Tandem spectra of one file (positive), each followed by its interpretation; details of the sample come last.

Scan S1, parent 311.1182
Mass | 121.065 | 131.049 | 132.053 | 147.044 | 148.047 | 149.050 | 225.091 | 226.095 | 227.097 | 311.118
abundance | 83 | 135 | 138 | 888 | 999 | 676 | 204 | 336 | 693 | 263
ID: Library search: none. No formula scored well. Low-mass fragments fit 121.065 C8H9O+. Retention time: 8.5 min.

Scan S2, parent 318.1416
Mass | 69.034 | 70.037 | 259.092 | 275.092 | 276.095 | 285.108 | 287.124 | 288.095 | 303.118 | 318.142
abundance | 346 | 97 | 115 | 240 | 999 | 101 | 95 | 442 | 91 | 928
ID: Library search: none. Candidate ion formulas, none certain: C17H18F2N3O+ 0.27. Precursor loses C3H6 to 276.095. Low-mass fragments fit 69.034 C4H5O+. Retention time: 8.8 min.

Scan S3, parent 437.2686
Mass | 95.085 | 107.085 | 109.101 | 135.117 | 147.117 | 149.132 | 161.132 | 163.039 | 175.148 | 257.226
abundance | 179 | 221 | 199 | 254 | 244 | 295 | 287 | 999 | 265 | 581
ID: Ion formula probably C28H37O4+. (p = 0.86). Retention time: 9.3 min.
Peaks: 95.085 C7H11+; 107.085 C8H11+; 109.101 C8H13+; 135.117 C10H15+; 147.117 C11H15+; 149.132 C11H17+; 161.132 C12H17+; 163.039 C9H7O3+; 175.148 C13H19+; 257.226 C19H29+

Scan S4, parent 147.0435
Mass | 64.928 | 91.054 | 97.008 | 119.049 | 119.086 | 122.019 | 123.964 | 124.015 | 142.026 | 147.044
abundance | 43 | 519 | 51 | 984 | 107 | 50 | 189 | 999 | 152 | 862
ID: Ion formula C9H7O2+; adduct and structure open. (p = 1.00). Retention time: 8.6 min.
Peaks: 91.054 C7H7+ (loss of C2O2); 119.049 C8H7O+ (loss of CO); 147.044 precursor

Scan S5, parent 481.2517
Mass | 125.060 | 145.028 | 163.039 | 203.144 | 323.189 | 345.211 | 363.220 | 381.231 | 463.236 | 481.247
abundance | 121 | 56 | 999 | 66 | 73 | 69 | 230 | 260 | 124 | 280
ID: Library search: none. No formula scored well. Low-mass fragments fit 125.060 C7H9O2+. Retention time: 9.1 min.

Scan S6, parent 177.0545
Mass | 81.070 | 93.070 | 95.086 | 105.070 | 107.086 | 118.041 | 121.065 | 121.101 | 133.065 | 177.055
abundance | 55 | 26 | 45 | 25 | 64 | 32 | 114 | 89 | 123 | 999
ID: Likely formula C10H8O3 ([M+H]+, ion C10H9O3+). (p = 0.71). Retention time: 8.8 min.
Peaks: 93.070 C7H9+ (loss of C3O3); 105.070 C8H9+ (loss of C2O3); 118.041 C8H6O+•; 121.065 C8H9O+ (loss of C2O2); 133.065 C9H9O+ (loss of CO2); 177.055 precursor
Candidates for C10H8O3 [M+H]+, with the chance of each: herniarin, COc1ccc2ccc(=O)oc2c1 (6%); 6-methoxycoumarin, COc1ccc2oc(=O)ccc2c1 (5%); other (89%)

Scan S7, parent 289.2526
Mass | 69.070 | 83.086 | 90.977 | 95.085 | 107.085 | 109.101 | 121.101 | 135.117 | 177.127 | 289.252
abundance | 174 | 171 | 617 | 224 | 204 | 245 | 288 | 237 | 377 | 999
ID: Ion formula C20H33O+; adduct and structure open. (p = 1.00). Retention time: 9.1 min.
Peaks: 69.070 C5H9+; 83.086 C6H11+; 95.085 C7H11+; 107.085 C8H11+; 109.101 C8H13+; 121.101 C9H13+; 135.117 C10H15+; 177.127 C12H17O+; 289.252 precursor

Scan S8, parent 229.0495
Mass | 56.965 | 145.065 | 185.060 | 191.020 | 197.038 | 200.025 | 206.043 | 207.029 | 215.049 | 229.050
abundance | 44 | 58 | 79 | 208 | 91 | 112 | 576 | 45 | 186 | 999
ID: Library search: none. No formula scored well. Precursor loses CO2 to 185.060. Retention time: 9.9 min.

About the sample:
MS platform: Q Exactive
Preparation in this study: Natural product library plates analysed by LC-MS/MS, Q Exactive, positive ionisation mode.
Sample: material: natural product library plate; method: Q Exactive, positive mode
Dataset: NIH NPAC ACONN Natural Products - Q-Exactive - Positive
